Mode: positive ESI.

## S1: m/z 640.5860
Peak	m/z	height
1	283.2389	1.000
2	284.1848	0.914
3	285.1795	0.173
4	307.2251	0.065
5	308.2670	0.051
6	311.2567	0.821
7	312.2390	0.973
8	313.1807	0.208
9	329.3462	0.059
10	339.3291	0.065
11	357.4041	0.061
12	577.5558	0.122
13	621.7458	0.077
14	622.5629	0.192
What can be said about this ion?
Best ion formula, uncertain: C39H78NO5+. Observed at 3598 s.

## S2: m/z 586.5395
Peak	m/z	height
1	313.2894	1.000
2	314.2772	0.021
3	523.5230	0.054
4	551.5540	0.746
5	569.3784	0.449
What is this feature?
Best ion formula, uncertain: C35H72NO5+. This scan alone may not settle the call. Much of the strong signal is not assigned to this ion. Observed at 3574 s.

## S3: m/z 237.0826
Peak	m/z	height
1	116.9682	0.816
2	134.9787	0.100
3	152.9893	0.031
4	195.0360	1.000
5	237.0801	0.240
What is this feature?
Likely calcium adduct ion: CaC8H21O3S+. Observed at 3543 s.

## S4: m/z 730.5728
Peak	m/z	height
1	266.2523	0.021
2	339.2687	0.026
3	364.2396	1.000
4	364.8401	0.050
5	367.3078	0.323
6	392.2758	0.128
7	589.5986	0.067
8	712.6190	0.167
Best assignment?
Best ion formula, uncertain: C41H81NO7P+. Class: Glycerophospholipids. This scan alone may not settle the call. Observed at 3582 s.

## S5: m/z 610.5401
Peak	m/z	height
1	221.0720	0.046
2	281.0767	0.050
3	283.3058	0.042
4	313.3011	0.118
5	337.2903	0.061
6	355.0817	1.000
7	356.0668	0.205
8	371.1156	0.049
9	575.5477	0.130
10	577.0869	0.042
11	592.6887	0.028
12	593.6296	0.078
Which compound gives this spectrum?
Best ion formula, uncertain: C37H72NO5+. This scan alone may not settle the call. Much of the strong signal is not assigned to this ion. Observed at 3499 s.

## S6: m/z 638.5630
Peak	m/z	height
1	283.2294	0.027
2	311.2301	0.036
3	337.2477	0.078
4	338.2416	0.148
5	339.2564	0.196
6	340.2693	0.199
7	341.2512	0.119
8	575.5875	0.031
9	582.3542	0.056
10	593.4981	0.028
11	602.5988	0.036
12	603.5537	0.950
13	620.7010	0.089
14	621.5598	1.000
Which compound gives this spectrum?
Reads as inorganic or metal-containing ion. This scan alone may not settle the call. Observed at 3502 s.

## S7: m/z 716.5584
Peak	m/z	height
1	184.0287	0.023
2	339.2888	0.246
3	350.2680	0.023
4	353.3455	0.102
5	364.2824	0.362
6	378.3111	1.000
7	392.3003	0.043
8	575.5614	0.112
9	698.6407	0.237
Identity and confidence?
Best ion formula, uncertain: C40H79NO7P+. Observed at 3512 s.
Assigned peaks: 378.3111 C24H42O3+•; 339.2888 C21H39O3+

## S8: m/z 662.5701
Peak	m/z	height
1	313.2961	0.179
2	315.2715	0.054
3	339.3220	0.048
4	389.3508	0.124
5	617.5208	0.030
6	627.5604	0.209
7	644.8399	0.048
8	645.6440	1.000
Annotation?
Best ion formula, uncertain: C41H76NO5+. This scan alone may not settle the call. Much of the strong signal is not assigned to this ion. Observed at 3589 s.

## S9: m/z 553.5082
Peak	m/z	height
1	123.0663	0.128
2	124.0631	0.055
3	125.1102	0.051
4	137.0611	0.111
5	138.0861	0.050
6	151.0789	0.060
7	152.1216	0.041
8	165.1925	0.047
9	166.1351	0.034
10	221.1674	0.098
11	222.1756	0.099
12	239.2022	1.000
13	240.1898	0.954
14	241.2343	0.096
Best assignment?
Best ion formula, uncertain: C35H67O4+. What was isolated is the M+2 isotope of that ion. Observed at 3583 s.

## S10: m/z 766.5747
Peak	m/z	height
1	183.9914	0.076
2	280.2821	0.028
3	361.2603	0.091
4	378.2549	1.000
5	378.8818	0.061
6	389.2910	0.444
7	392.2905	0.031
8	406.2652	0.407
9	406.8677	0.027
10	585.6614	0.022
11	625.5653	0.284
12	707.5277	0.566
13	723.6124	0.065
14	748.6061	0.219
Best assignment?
The ion is C44H81NO7P+. This scan alone may not settle the call. Observed at 3505 s.
Assigned peaks: 707.5277 C41H74NO6P+•

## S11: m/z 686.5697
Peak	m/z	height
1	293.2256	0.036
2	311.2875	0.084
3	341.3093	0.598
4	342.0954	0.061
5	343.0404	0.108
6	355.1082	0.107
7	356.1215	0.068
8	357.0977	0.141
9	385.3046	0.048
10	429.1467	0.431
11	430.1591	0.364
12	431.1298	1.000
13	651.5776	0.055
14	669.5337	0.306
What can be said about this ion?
Best ion formula, uncertain: C43H76NO5+. This scan alone may not settle the call. Much of the strong signal is not assigned to this ion. Observed at 3587 s.

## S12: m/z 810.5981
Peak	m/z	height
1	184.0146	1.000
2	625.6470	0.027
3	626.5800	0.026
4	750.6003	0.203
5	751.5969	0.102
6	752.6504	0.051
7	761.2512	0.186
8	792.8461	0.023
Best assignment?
Best ion formula, uncertain: C46H85NO8P+. This scan alone may not settle the call. Observed at 3490 s.

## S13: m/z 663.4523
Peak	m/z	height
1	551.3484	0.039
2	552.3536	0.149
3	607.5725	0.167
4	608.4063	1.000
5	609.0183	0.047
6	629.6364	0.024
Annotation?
The ion is C42H64O4P+. This scan alone may not settle the call. Much of the strong signal is not assigned to this ion. Observed at 3509 s.

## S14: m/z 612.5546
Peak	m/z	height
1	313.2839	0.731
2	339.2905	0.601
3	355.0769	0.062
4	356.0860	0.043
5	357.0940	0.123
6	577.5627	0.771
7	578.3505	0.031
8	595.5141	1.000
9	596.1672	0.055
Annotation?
Reads as inorganic or metal-containing ion. Observed at 3594 s.

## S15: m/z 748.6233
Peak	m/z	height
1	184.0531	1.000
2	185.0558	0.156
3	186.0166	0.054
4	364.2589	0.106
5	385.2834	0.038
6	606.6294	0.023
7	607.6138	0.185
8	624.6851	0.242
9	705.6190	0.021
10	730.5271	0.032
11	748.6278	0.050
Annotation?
A weak lead: PC O-34:0, C42H86NO7P, [M+H]+. This scan alone may not settle the call. Observed at 3548 s.
Assigned peaks: 748.6278 precursor; 186.0166 C3H9NO6P+

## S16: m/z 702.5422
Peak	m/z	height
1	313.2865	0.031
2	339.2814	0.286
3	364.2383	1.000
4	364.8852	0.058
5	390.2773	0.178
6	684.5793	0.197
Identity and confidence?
C39H77NO7P+; most likely C39H76NO7P as [M+H]+. No structure assigned. Class: Glycerophospholipids. This scan alone may not settle the call. Observed at 3544 s.
Assigned peaks: 390.2773 C20H41NO4P+

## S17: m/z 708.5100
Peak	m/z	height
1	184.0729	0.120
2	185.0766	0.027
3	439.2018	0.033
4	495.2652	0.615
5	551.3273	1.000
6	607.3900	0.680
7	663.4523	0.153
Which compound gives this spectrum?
Precursor loses C2H7N to 663.4523. Ranked ion formulas (unconfirmed): C44H71NO4P+ (96% of fragment height). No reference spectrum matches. Observed at 3507 s.

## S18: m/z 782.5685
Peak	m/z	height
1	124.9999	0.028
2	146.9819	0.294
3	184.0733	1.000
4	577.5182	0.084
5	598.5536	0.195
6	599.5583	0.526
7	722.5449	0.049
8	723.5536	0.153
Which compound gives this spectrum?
Best ion formula, uncertain: C44H81NO8P+. This scan alone may not settle the call. Observed at 3513 s.
Assigned peaks: 723.5536 C42H78NO6P+•; 722.5449 C42H77NO6P+; 599.5583 C37H75O5+; 577.5182 C37H69O4+; 184.0733 C5H15NO4P+

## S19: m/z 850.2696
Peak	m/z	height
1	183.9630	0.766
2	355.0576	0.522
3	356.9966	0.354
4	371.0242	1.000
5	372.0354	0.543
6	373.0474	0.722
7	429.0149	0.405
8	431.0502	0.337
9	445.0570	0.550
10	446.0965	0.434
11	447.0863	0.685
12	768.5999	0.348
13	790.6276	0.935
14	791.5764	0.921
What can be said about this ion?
Reads as siloxane background ion. This scan alone may not settle the call. Observed at 3516 s.

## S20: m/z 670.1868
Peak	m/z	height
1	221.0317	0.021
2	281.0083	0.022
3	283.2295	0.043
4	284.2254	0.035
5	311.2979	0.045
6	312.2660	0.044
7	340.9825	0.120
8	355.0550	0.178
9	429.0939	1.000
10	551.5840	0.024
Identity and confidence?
Reads as siloxane background ion. This scan alone may not settle the call. Observed at 3532 s.

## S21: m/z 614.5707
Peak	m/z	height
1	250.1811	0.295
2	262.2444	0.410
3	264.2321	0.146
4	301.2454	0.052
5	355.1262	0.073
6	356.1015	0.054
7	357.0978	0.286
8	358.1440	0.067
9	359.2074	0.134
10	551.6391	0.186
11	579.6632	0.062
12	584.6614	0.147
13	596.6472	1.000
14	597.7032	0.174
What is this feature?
Best ion formula, uncertain: C37H76NO5+. This scan alone may not settle the call. Much of the strong signal is not assigned to this ion. Observed at 3578 s.

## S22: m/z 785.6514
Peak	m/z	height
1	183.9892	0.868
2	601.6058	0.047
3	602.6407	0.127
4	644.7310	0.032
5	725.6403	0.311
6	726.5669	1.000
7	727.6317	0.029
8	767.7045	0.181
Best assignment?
Best ion formula, uncertain: C45H90N2O6P+. Observed at 3590 s.

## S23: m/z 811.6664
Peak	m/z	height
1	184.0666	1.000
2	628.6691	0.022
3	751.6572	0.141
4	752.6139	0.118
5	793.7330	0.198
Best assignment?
Best ion formula, uncertain: C47H92N2O6P+. Another ion of the same compound would help confirm this. Observed at 3550 s.

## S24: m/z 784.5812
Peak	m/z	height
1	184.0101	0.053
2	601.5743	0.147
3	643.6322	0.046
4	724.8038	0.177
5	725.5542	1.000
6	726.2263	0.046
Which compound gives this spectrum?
Best ion formula, uncertain: C44H83NO8P+. This scan alone may not settle the call. Observed at 3531 s.

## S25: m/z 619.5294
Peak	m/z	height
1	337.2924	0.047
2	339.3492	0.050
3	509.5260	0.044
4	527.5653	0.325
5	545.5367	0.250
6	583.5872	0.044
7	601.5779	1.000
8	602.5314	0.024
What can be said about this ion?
Reads as inorganic or metal-containing ion. Observed at 3504 s.

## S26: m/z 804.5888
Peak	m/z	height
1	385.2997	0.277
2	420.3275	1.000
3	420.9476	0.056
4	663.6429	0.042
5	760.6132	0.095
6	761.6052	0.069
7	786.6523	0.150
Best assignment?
The ion is C47H83NO7P+. This scan alone may not settle the call. Observed at 3591 s.
Assigned peaks: 420.3275 C29H42NO+

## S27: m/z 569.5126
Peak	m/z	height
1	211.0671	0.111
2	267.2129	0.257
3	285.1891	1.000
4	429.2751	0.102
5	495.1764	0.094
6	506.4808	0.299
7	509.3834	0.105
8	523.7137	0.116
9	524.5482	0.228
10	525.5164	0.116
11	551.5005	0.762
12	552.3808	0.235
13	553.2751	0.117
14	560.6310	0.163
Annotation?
Best ion formula, uncertain: C35H69O5+. Observed at 3587 s.

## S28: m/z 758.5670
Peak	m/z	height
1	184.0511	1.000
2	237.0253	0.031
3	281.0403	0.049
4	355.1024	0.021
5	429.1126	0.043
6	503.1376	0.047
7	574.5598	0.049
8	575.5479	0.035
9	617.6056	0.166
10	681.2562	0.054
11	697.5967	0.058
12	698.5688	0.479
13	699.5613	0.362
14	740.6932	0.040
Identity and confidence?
Best ion formula, uncertain: C42H81NO8P+. Observed at 3521 s.

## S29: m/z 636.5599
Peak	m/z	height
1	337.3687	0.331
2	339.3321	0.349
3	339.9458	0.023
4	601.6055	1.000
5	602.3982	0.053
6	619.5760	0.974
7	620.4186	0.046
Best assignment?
Reads as inorganic or metal-containing ion. Observed at 3494 s.

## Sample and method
Species: Mus musculus
Instrument: LTQ Orbitrap Velos Pro
Method: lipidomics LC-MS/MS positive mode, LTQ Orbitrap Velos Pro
Material: lung
Time: 4 days
Project: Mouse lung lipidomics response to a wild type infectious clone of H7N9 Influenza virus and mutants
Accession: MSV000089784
